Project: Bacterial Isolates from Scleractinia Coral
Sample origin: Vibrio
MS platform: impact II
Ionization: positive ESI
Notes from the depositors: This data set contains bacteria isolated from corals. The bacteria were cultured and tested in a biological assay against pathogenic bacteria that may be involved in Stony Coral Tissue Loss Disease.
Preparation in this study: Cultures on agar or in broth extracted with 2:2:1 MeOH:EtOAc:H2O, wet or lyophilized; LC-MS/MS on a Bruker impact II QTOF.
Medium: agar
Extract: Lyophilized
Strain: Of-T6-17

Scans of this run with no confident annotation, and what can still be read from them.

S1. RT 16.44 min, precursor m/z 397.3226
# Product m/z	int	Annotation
144.0807	100.00	C10H10N+
161.1074	10.84	C10H13N2+
397.3210	19.04	precursor
Interpretation: Likely formula C26H40N2O ([M+H]+, ion C26H41N2O+). Class: Indoles and derivatives.

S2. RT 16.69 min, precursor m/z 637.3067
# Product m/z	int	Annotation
83.0491	6.11	C5H7O+
147.1170	20.19	C11H15+
163.0155	3.82	C5H8O4P+
189.1642	3.33	C14H21+
239.0468	8.80	C11H12O4P+
295.1112	3.41	C22H15O+
337.0239	66.94	C11H15O8P2+
393.0864	43.60	C15H23O8P2+
469.1187	7.35	C21H27O8P2+
525.1793	15.54	C25H35O8P2+
581.2418	23.07	C29H43O8P2+ loss of C4H8
637.3044	100.00	precursor
Interpretation: [M+H]+ of C33H50O8P2; best candidate, uncertain: CC(C)(C)c1ccc(OP2(=O)OCC3(CO2)COP(=O)(Oc2ccc(C(C)(C)C)cc2C(C)(C)C)OC3)c(C(C)(C)C)c1.
Structure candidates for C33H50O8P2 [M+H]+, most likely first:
CC(C)(C)c1ccc(OP2(=O)OCC3(CO2)COP(=O)(Oc2ccc(C(C)(C)C)cc2C(C)(C)C)OC3)c(C(C)(C)C)c1 (0.64)
none of these (0.36)

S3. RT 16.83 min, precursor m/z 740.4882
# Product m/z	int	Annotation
81.0698	7.80	C6H9+
95.0856	8.12	C7H11+
97.1015	6.39	C7H13+
109.1017	5.73	C8H13+
115.0863	9.48
121.1010	7.92	C9H13+
135.1178	5.33
139.1115	4.09	C9H15O+
149.1327	3.17
161.1330	3.98
165.1273	11.87	C11H17O+
191.1433	10.11	C13H19O+
219.2108	3.97
237.2216	7.92	C16H29O+
261.2218	9.80	C18H29O+
280.2641	9.52	C18H34NO+
289.2165	100.00	C19H29O2+
311.2581	10.44	C19H35O3+
345.2425	43.99	C22H33O3+
599.4656	55.57	C38H63O5+
740.4843	95.61	precursor
Interpretation: Best ion formula, uncertain: C40H71NO9P+.

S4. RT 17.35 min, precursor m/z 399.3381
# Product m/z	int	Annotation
109.1013	2.39
144.0807	100.00	C10H10N+
161.1074	10.38	C10H13N2+
399.3363	20.46	precursor
Interpretation: [M+H]+ of C26H42N2O; a weak lead is N-Palmitoyltryptamine, CCCCCCCCCCCCCCCC(=O)NCCc1c[nH]c2ccccc12 or something close to it. Class: Indoles and derivatives.
Structure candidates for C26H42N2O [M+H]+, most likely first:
N-Palmitoyltryptamine, CCCCCCCCCCCCCCCC(=O)NCCc1c[nH]c2ccccc12 (0.58)
none of these (0.42)

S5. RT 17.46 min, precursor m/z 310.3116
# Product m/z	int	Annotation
69.0700	9.52	C5H9+
83.0857	23.27	C6H11+
95.0855	13.48	C7H11+
97.1014	18.69	C7H13+
114.0912	8.56	C6H12NO+
135.1176	6.46	C10H15+
149.1328	4.12	C11H17+
184.1708	2.90
212.2034	3.18
293.2837	20.94	C20H37O+ loss of NH3
310.3104	100.00	precursor
Interpretation: Likely formula C20H39NO ([M+H]+, ion C20H40NO+).

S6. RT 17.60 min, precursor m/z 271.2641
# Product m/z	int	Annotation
71.0852	9.77	C5H11+
89.0599	19.12
97.1015	9.48	C7H13+
103.0754	19.86	C5H11O2+
117.0915	6.49	C6H13O2+
131.1067	4.71	C7H15O2+
271.2635	100.00	precursor
Interpretation: Likely formula C17H34O2 ([M+H]+, ion C17H35O2+).
Structure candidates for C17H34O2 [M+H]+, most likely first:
FA 17:0, CCCCCCCCCCCCCCCCC(=O)O (0.21)
Ethyl pentadecanoate, CCCCCCCCCCCCCCC(=O)OCC (0.08)
none of these (0.71)

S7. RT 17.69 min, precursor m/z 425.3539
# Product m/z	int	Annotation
144.0809	100.00	C10H10N+
161.1078	11.21	C10H13N2+
425.3529	21.25	precursor
Interpretation: A weak lead: FA 18:1 amide of tryptamine, C28H44N2O, [M+H]+.

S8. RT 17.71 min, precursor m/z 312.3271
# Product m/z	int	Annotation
74.0597	2.88	C3H8NO+
83.0853	1.93
88.0756	14.61	C4H10NO+
95.0855	1.29
97.1021	1.60
102.0914	9.42	C5H12NO+
116.1068	3.21	C6H14NO+
144.1391	1.47
256.2636	55.32	C16H34NO+ loss of C4H8
312.3260	100.00	precursor
Interpretation: Likely formula C20H41NO ([M+H]+, ion C20H42NO+).
Structure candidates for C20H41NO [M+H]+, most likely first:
Palmitamide, N-isobutyl-, CCCCCCCCCCCCCCCC(=O)NCC(C)C (0.09)
N-butylhexadecanamide, CCCCCCCCCCCCCCCC(=O)NCCCC (0.08)
none of these (0.83)

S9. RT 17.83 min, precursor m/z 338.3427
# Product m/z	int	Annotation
69.0699	6.12	C5H9+
83.0856	9.59	C6H11+
88.1121	14.00	C5H14N+
95.0854	10.71	C7H11+
97.1009	6.68	C7H13+
109.1015	5.26	C8H13+
114.0913	4.94	C6H12NO+
121.1014	2.74	C9H13+
156.1378	5.41	C9H18NO+
319.2990	5.96
336.3258	6.56
338.3413	100.00	precursor
Interpretation: A weak lead: FA 18:1 amide of isobutylamine, C22H43NO, [M+H]+.

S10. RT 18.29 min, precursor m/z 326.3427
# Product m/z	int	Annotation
74.0604	2.13	C3H8NO+
88.0758	10.41	C4H10NO+
102.0914	7.07	C5H12NO+
158.1541	2.45	C9H20NO+
256.2639	36.01	C16H34NO+ loss of C5H10
270.2795	8.65	C17H36NO+ loss of C4H8
326.3419	100.00	precursor
Interpretation: [M+H]+ of C21H43NO; probably amylamine-C16:0, CCCCCCCCCCCCCCCC(=O)NCCCCC or a near isomer. Class: Fatty Acyls.
Structure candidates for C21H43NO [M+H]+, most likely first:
N-(3-methylbutyl)hexadecanamide, CCCCCCCCCCCCCCCC(=O)NCCC(C)C (0.23)
amylamine-C16:0, CCCCCCCCCCCCCCCC(=O)NCCCCC (0.09)
CCCCCCCCCCCCCCCC(=O)NCC(C)CC (in silico) (0.04)
none of these (0.64)

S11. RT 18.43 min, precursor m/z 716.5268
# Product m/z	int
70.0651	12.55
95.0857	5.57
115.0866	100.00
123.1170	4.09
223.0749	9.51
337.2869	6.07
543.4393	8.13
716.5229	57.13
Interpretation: Best ion formula, uncertain: C39H75NO8P+. A better scan would help confirm this. Some main peaks are unassigned, so the spectrum may be mixed.

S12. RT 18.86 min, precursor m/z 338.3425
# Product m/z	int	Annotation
69.0696	7.03	C5H9+
71.0852	2.46	C5H11+
79.0540	2.72	C6H7+
81.0696	6.18	C6H9+
83.0854	13.93	C6H11+
86.0599	3.31	C4H8NO+
93.0698	5.00	C7H9+
95.0853	8.06	C7H11+
97.1010	11.47	C7H13+
100.0756	6.01	C5H10NO+
107.0853	4.56	C8H11+
109.1011	4.43	C8H13+
111.0804	4.26	C7H11O+
114.0911	5.13	C6H12NO+
121.1009	4.84	C9H13+
125.0957	2.48	C8H13O+
128.1068	2.94	C7H14NO+
135.1167	4.31	C10H15+
149.1326	2.78	C11H17+
303.3042	6.92	C22H39+ loss of H2O + NH3
321.3146	18.38	C22H41O+ loss of NH3
338.3412	100.00	precursor
Interpretation: Likely formula C22H43NO ([M+H]+, ion C22H44NO+).

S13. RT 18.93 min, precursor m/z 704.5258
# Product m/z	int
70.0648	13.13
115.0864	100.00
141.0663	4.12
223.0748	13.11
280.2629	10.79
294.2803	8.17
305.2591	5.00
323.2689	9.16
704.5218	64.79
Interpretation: Composition C38H75NO8P+; not identified further. A better scan would help confirm this.

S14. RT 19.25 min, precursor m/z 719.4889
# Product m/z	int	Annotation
69.0696	5.36	C5H9+
81.0700	16.32	C6H9+
95.0857	22.71	C7H11+
97.1010	12.98	C7H13+
109.1011	9.84	C8H13+
115.0866	16.64
135.1172	17.81	C10H15+
137.1315	7.20	C10H17+
149.1330	9.61	C11H17+
237.2223	15.59
311.2586	18.08	C19H35O3+
547.4707	100.00	C35H63O4+
Interpretation: Best ion formula, uncertain: C38H72O10P+.

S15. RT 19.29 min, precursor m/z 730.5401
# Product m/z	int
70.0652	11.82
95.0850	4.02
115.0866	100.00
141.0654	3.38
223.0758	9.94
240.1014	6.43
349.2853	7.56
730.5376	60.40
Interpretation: Composition C40H77NO8P+; not identified further. A better scan would help confirm this. Some main peaks are unassigned, so the spectrum may be mixed.

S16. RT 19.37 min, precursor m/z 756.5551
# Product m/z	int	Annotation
70.0652	12.81	C4H8N+
95.0857	3.72
115.0866	100.00	C5H11N2O+
141.0663	3.93
223.0748	9.41
349.2855	6.77
756.5547	35.18	precursor
Interpretation: Best ion formula, uncertain: C48H71N5NaO+. A better scan would help confirm this.

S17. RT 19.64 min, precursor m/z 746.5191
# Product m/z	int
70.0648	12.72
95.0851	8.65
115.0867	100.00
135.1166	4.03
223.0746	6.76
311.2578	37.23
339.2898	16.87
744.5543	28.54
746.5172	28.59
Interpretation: Small ions: 115.0867 C5H11N2O+, 95.0851 C7H11+, 70.0648 C4H8N+. Formula: undetermined. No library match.

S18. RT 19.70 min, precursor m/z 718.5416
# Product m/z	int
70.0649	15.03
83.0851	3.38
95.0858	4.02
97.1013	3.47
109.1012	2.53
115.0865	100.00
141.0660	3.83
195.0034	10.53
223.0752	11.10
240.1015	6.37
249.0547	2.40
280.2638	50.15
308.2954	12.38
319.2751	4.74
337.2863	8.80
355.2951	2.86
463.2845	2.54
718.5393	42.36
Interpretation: Best ion formula, uncertain: C39H77NO8P+. A better scan would help confirm this.

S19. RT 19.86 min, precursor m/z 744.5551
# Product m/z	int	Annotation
70.0648	12.90	C4H8N+
95.0855	3.64
115.0865	100.00	C5H11N2O+
118.0863	8.74
195.0030	32.32
223.0747	10.41	C13H9N3O+•
240.1019	5.27
337.2849	7.07
355.2950	2.82
744.5547	57.42	precursor
Interpretation: Best ion formula, uncertain: C47H71N5NaO+. A better scan would help confirm this.

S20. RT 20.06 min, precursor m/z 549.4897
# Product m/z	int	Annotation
69.0698	5.01	C5H9+
81.0695	12.70	C6H9+
95.0857	14.87	C7H11+
109.1005	8.47	C8H13+
549.4865	100.00	precursor
Interpretation: Best ion formula, uncertain: C35H65O4+.

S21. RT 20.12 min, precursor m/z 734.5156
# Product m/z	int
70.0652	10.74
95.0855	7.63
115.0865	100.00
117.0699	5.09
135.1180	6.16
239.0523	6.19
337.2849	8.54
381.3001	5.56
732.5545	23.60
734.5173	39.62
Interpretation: Small ions: 117.0699 C9H9+, 115.0865 C5H11N2O+, 95.0855 C7H11+, 70.0652 C4H8N+. Formula: undetermined. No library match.

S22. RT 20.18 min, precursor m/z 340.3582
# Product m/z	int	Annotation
71.0854	1.29	C5H11+
74.0598	2.92	C3H8NO+
83.0851	2.28	C6H11+
88.0755	14.87	C4H10NO+
95.0853	1.50	C7H11+
97.1006	2.63	C7H13+
102.0913	10.22	C5H12NO+
107.0853	0.75	C8H11+
111.0811	0.70	C7H11O+
116.1070	4.01	C6H14NO+
130.1223	1.74	C7H16NO+
144.1373	0.84	C8H18NO+
200.2011	0.58
338.3424	3.83
340.3572	100.00	precursor
Interpretation: [M+H]+ of C22H45NO; a weak lead is Docosanamide, CCCCCCCCCCCCCCCCCCCCCC(N)=O or something close to it.
Structure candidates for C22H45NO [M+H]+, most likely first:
Docosanamide, CCCCCCCCCCCCCCCCCCCCCC(N)=O (0.69)
none of these (0.31)
